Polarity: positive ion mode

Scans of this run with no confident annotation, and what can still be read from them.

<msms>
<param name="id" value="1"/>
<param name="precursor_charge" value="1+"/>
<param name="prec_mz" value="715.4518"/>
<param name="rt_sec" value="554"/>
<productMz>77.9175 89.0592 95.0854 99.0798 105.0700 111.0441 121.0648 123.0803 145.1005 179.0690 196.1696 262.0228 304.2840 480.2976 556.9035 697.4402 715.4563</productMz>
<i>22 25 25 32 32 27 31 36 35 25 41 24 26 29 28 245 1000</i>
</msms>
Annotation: By mass alone: 123.0803 C8H11O+, 121.0648 C8H9O+, 111.0441 C6H7O2+, 105.0700 C8H9+, 95.0854 C7H11+, 89.0592 C4H9O2+. Formula: undetermined. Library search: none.

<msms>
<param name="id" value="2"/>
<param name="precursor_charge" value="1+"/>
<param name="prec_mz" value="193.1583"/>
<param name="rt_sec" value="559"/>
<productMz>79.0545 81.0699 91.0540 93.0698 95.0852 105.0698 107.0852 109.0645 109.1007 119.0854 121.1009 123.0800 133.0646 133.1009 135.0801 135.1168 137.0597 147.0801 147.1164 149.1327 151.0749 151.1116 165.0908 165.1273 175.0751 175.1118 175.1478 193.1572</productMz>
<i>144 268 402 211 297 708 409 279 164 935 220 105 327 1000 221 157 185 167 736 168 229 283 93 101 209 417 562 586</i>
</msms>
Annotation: By mass alone: 165.1273 C11H17O+, 151.1116 C10H15O+, 149.1327 C11H17+, 147.1164 C11H15+, 135.1168 C10H15+, 135.0801 C9H11O+, 123.0800 C8H11O+, 121.1009 C9H13+, 119.0854 C9H11+, 109.1007 C8H13+, 109.0645 C7H9O+, 107.0852 C8H11+, 105.0698 C8H9+, 95.0852 C7H11+, 93.0698 C7H9+, 91.0540 C7H7+, 81.0699 C6H9+, 79.0545 C6H7+. Commonly read as 91.0540 (benzyl or tropylium), though other structures fit. Formula: undetermined. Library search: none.

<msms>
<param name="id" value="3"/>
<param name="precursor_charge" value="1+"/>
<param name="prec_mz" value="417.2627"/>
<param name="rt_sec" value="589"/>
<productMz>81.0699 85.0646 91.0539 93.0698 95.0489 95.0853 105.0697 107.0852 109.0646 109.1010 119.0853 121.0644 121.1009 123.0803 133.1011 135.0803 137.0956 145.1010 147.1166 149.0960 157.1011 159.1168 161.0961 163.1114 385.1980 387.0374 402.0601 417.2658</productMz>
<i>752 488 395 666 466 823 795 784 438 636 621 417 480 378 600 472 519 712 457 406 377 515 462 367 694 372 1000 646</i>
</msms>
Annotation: By mass alone: 163.1114 C11H15O+, 159.1168 C12H15+, 157.1011 C12H13+, 149.0960 C10H13O+, 147.1166 C11H15+, 137.0956 C9H13O+, 135.0803 C9H11O+, 123.0803 C8H11O+, 121.1009 C9H13+, 121.0644 C8H9O+, 119.0853 C9H11+, 109.1010 C8H13+, 109.0646 C7H9O+, 107.0852 C8H11+, 105.0697 C8H9+, 95.0853 C7H11+, 95.0489 C6H7O+, 93.0698 C7H9+, 91.0539 C7H7+, 85.0646 C5H9O+, 81.0699 C6H9+. Commonly read as 91.0539 (benzyl or tropylium), though other structures fit. Formula: undetermined. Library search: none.

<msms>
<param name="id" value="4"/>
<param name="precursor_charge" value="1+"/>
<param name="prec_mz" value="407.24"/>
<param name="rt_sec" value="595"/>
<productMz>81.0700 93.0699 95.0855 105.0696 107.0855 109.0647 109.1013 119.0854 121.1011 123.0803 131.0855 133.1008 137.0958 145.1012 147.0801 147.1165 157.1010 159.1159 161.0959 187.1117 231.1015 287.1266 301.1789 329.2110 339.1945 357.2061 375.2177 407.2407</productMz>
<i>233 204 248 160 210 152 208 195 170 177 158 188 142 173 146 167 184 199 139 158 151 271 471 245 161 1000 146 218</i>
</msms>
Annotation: By mass alone: 157.1010 C12H13+, 147.1165 C11H15+, 137.0958 C9H13O+, 131.0855 C10H11+, 123.0803 C8H11O+, 121.1011 C9H13+, 119.0854 C9H11+, 109.1013 C8H13+, 109.0647 C7H9O+, 107.0855 C8H11+, 105.0696 C8H9+, 95.0855 C7H11+, 93.0699 C7H9+, 81.0700 C6H9+. Formula: undetermined. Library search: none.

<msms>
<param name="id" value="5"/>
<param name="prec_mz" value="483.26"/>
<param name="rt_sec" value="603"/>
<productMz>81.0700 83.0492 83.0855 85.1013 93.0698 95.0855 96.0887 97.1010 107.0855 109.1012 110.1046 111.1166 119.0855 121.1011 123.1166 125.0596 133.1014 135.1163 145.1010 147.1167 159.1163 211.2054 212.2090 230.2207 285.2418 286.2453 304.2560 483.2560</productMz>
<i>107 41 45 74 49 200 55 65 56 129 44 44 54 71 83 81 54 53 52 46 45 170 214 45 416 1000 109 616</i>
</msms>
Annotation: By mass alone: 135.1163 C10H15+, 125.0596 C7H9O2+, 123.1166 C9H15+, 121.1011 C9H13+, 119.0855 C9H11+, 109.1012 C8H13+, 107.0855 C8H11+, 97.1010 C7H13+, 95.0855 C7H11+, 85.1013 C6H13+, 81.0700 C6H9+. Formula: undetermined. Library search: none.

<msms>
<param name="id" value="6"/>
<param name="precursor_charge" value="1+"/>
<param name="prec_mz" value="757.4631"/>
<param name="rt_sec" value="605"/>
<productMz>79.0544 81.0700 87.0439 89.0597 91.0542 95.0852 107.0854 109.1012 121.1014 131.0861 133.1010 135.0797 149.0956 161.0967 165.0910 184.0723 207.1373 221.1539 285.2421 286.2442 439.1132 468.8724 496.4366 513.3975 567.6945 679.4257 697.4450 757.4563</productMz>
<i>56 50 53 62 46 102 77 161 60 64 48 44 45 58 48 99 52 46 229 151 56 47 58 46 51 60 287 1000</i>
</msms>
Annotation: By mass alone: 165.0910 C10H13O2+, 149.0956 C10H13O+, 121.1014 C9H13+, 109.1012 C8H13+, 107.0854 C8H11+, 95.0852 C7H11+, 91.0542 C7H7+, 89.0597 C4H9O2+, 87.0439 C4H7O2+, 81.0700 C6H9+, 79.0544 C6H7+. Commonly read as 91.0542 (benzyl or tropylium), 89.0597 (polyethylene glycol unit), though other structures fit. Formula: undetermined. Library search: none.

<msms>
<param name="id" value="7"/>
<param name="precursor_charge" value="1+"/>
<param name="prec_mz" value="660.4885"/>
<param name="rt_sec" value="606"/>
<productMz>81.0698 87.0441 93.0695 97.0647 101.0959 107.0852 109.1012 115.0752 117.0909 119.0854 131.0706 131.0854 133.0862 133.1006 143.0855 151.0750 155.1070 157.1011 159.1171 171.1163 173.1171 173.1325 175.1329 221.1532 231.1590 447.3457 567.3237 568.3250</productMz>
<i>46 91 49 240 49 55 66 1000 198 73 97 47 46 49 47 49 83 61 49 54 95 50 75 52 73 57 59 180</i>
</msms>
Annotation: By mass alone: 173.1325 C13H17+, 173.1171 C9H17O3+, 171.1163 C13H15+, 157.1011 C12H13+, 155.1070 C9H15O2+, 131.0706 C6H11O3+, 119.0854 C9H11+, 117.0909 C6H13O2+, 115.0752 C6H11O2+, 109.1012 C8H13+, 107.0852 C8H11+, 97.0647 C6H9O+, 87.0441 C4H7O2+. Formula: undetermined. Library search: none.

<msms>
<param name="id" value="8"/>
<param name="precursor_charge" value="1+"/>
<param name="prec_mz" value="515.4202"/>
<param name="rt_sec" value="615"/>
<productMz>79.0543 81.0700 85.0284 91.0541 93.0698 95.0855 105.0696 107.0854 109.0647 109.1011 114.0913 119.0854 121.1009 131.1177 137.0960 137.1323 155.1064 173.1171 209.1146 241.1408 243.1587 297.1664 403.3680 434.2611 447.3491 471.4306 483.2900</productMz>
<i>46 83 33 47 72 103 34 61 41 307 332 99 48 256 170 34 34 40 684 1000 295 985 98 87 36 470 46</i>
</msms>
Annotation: By mass alone: 137.0960 C9H13O+, 131.1177 C6H15N2O+, 119.0854 C9H11+, 114.0913 C6H12NO+, 109.1011 C8H13+, 107.0854 C8H11+, 95.0855 C7H11+, 93.0698 C7H9+, 81.0700 C6H9+. Formula: undetermined. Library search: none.

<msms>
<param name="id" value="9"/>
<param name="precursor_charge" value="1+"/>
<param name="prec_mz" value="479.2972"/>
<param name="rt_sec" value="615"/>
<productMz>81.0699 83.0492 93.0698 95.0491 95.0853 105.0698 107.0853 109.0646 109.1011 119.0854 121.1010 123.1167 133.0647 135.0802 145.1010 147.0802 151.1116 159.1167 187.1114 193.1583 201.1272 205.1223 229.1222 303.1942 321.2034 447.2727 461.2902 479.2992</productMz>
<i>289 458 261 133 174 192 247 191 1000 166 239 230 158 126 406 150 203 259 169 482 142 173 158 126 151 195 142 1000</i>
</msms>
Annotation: By mass alone: 159.1167 C12H15+, 151.1116 C10H15O+, 135.0802 C9H11O+, 123.1167 C9H15+, 121.1010 C9H13+, 119.0854 C9H11+, 109.1011 C8H13+, 109.0646 C7H9O+, 107.0853 C8H11+, 105.0698 C8H9+, 95.0853 C7H11+, 95.0491 C6H7O+, 93.0698 C7H9+, 83.0492 C5H7O+, 81.0699 C6H9+. Formula: undetermined. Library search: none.

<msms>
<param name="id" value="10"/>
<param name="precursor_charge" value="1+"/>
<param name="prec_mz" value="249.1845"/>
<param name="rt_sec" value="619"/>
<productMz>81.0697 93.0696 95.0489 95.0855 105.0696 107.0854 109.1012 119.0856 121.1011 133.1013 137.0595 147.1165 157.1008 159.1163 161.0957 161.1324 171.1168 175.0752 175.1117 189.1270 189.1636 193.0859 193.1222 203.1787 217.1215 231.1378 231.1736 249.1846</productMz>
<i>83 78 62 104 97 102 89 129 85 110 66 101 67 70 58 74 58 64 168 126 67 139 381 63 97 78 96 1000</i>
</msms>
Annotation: By mass alone: 161.1324 C12H17+, 159.1163 C12H15+, 147.1165 C11H15+, 121.1011 C9H13+, 119.0856 C9H11+, 109.1012 C8H13+, 107.0854 C8H11+, 105.0696 C8H9+, 95.0855 C7H11+, 95.0489 C6H7O+, 93.0696 C7H9+, 81.0697 C6H9+. Formula: undetermined. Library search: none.

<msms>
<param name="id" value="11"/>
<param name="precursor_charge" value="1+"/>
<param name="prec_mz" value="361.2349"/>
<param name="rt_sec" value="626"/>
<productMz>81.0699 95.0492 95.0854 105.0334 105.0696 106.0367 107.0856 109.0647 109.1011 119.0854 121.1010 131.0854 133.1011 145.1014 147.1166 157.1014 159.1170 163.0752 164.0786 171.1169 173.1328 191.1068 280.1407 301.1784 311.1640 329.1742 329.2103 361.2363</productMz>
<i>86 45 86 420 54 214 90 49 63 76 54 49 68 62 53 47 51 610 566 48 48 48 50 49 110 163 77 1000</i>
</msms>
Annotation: By mass alone: 159.1170 C12H15+, 157.1014 C12H13+, 147.1166 C11H15+, 131.0854 C10H11+, 121.1010 C9H13+, 119.0854 C9H11+, 109.1011 C8H13+, 109.0647 C7H9O+, 107.0856 C8H11+, 105.0696 C8H9+, 95.0854 C7H11+, 95.0492 C6H7O+, 81.0699 C6H9+. Formula: undetermined. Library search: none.

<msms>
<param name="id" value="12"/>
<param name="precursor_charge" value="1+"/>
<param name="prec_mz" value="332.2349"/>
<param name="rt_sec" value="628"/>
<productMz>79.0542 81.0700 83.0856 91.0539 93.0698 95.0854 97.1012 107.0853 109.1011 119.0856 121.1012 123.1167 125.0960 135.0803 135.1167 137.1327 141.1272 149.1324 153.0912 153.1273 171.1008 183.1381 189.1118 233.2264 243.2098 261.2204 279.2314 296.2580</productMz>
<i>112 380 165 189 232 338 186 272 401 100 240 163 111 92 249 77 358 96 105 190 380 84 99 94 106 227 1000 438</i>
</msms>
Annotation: By mass alone: 153.1273 C10H17O+, 153.0912 C9H13O2+, 149.1324 C11H17+, 141.1272 C9H17O+, 137.1327 C10H17+, 135.1167 C10H15+, 135.0803 C9H11O+, 125.0960 C8H13O+, 123.1167 C9H15+, 121.1012 C9H13+, 119.0856 C9H11+, 109.1011 C8H13+, 107.0853 C8H11+, 97.1012 C7H13+, 95.0854 C7H11+, 93.0698 C7H9+, 91.0539 C7H7+, 83.0856 C6H11+, 81.0700 C6H9+, 79.0542 C6H7+. Commonly read as 91.0539 (benzyl or tropylium), though other structures fit. Formula: undetermined. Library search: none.

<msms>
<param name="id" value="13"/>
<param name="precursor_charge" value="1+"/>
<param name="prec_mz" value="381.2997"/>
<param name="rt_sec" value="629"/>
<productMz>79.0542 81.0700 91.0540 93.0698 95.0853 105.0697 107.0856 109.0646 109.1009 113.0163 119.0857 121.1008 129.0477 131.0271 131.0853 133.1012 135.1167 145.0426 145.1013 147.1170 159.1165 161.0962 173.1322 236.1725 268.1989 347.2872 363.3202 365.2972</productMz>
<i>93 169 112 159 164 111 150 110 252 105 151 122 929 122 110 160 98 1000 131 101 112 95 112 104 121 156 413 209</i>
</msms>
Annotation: By mass alone: 173.1322 C13H17+, 159.1165 C12H15+, 147.1170 C11H15+, 135.1167 C10H15+, 131.0853 C10H11+, 121.1008 C9H13+, 119.0857 C9H11+, 109.1009 C8H13+, 109.0646 C7H9O+, 107.0856 C8H11+, 105.0697 C8H9+, 95.0853 C7H11+, 93.0698 C7H9+, 91.0540 C7H7+, 81.0700 C6H9+, 79.0542 C6H7+. Formula: undetermined. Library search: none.

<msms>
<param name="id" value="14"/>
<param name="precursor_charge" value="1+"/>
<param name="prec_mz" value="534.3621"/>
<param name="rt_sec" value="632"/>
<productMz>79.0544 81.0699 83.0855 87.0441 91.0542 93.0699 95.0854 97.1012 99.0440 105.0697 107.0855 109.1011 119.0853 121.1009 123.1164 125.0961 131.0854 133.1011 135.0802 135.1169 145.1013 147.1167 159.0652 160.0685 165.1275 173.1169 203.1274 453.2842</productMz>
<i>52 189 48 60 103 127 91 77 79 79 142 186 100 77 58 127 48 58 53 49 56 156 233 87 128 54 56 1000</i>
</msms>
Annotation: By mass alone: 173.1169 C9H17O3+, 165.1275 C11H17O+, 159.0652 C7H11O4+, 147.1167 C11H15+, 135.0802 C9H11O+, 125.0961 C8H13O+, 123.1164 C9H15+, 121.1009 C9H13+, 119.0853 C9H11+, 109.1011 C8H13+, 107.0855 C8H11+, 105.0697 C8H9+, 99.0440 C5H7O2+, 97.1012 C7H13+, 95.0854 C7H11+, 93.0699 C7H9+, 91.0542 C7H7+, 87.0441 C4H7O2+, 81.0699 C6H9+, 79.0544 C6H7+. Formula: undetermined. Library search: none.

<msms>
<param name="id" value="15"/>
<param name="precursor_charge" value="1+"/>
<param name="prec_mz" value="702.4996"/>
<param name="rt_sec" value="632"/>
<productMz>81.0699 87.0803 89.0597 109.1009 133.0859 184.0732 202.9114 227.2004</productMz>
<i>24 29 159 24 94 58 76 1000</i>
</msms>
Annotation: By mass alone: 89.0597 C4H9O2+. Commonly read as 89.0597 (polyethylene glycol unit), though other structures fit. Formula: undetermined. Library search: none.

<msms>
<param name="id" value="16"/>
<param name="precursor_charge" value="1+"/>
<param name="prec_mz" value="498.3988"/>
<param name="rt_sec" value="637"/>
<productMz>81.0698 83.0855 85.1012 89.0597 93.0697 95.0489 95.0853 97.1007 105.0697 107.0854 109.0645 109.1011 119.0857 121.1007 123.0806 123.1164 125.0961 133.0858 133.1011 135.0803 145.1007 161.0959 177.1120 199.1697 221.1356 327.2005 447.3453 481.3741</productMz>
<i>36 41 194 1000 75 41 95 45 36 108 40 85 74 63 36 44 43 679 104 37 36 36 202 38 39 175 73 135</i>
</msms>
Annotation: By mass alone: 121.1007 C9H13+, 119.0857 C9H11+, 109.1011 C8H13+, 107.0854 C8H11+, 95.0853 C7H11+, 93.0697 C7H9+, 89.0597 C4H9O2+, 85.1012 C6H13+. Commonly read as 89.0597 (polyethylene glycol unit), though other structures fit. Formula: undetermined. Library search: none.

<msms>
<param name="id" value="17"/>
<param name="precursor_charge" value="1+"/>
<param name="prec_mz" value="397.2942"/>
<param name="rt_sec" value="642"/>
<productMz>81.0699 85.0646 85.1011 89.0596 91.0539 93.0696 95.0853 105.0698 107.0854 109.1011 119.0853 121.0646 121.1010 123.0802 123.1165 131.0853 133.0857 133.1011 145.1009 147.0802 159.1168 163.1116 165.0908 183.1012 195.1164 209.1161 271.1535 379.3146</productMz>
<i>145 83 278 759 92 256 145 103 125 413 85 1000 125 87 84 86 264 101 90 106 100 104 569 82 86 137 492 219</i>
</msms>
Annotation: By mass alone: 163.1116 C11H15O+, 159.1168 C12H15+, 131.0853 C10H11+, 123.1165 C9H15+, 123.0802 C8H11O+, 121.1010 C9H13+, 121.0646 C8H9O+, 119.0853 C9H11+, 109.1011 C8H13+, 107.0854 C8H11+, 105.0698 C8H9+, 95.0853 C7H11+, 93.0696 C7H9+, 91.0539 C7H7+, 89.0596 C4H9O2+, 85.1011 C6H13+, 85.0646 C5H9O+, 81.0699 C6H9+. Commonly read as 89.0596 (polyethylene glycol unit), though other structures fit. Formula: undetermined. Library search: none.

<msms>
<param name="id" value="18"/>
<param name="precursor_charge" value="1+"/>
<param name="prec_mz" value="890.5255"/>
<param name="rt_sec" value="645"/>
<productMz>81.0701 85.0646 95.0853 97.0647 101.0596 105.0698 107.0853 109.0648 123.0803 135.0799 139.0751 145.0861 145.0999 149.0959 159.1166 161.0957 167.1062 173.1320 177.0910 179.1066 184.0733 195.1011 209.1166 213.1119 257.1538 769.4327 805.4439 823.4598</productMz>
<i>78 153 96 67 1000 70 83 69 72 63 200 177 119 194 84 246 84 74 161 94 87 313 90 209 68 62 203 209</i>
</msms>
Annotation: By mass alone: 173.1320 C13H17+, 159.1166 C12H15+, 149.0959 C10H13O+, 135.0799 C9H11O+, 123.0803 C8H11O+, 109.0648 C7H9O+, 107.0853 C8H11+, 105.0698 C8H9+, 101.0596 C5H9O2+, 97.0647 C6H9O+, 95.0853 C7H11+, 85.0646 C5H9O+, 81.0701 C6H9+. Formula: undetermined. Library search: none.

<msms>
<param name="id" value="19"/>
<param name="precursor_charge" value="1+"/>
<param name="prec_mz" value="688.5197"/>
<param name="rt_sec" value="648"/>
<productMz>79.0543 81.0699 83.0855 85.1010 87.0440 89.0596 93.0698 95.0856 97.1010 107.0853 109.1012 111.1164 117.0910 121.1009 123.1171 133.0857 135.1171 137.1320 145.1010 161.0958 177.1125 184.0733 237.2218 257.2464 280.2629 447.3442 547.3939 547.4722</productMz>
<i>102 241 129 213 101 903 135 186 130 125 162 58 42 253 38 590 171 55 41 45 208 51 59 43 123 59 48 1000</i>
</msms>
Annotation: By mass alone: 137.1320 C10H17+, 135.1171 C10H15+, 121.1009 C9H13+, 111.1164 C8H15+, 109.1012 C8H13+, 107.0853 C8H11+, 97.1010 C7H13+, 95.0856 C7H11+, 93.0698 C7H9+, 89.0596 C4H9O2+, 87.0440 C4H7O2+, 85.1010 C6H13+, 83.0855 C6H11+, 81.0699 C6H9+, 79.0543 C6H7+. Commonly read as 89.0596 (polyethylene glycol unit), though other structures fit. Formula: undetermined. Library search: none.
